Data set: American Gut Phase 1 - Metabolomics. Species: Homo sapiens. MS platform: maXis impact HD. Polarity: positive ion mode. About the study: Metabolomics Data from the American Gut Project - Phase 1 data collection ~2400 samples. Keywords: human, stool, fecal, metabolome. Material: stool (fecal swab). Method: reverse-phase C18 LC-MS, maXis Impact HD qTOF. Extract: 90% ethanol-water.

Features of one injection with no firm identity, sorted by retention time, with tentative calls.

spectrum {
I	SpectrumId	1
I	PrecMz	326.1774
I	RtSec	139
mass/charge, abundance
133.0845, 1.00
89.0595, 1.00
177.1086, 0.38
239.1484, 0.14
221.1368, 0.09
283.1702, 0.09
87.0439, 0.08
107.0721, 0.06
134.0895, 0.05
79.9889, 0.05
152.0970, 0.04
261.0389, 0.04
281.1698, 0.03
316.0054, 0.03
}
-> Small ions: 89.0595 C4H9O2+, 87.0439 C4H7O2+. Formula: undetermined. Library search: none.

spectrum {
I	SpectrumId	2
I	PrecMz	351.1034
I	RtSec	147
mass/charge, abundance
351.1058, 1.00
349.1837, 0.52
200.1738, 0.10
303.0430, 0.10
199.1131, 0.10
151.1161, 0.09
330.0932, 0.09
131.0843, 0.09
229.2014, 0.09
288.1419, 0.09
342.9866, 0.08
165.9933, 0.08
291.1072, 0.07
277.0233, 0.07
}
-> Small ions: 131.0843 C10H11+. Formula: undetermined. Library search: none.

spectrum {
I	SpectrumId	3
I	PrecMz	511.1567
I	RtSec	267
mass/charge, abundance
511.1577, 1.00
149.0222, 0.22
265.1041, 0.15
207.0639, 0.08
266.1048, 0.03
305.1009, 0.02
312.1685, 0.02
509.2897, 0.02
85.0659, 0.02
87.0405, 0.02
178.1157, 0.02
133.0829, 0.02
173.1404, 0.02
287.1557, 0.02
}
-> Ion formula probably C25H28NaO10+.
Assigned peaks: 511.1577: precursor | 305.1009: C16H17O6+ | 207.0639: C11H11O4+ | 149.0222: C8H5O3+

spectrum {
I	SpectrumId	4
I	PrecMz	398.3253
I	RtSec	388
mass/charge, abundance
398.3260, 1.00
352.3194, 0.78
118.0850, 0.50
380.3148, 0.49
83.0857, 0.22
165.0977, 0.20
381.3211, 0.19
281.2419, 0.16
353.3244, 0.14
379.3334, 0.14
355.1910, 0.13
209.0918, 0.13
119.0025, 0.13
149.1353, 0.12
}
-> The ion is C23H44NO4+.

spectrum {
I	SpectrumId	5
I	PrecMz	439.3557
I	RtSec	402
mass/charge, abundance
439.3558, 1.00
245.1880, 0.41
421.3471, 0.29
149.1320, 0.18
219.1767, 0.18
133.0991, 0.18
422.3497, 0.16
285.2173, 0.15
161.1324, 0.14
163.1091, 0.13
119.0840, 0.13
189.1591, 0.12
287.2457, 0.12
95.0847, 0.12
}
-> The ion is C30H47O2+. This scan alone may not settle the call.
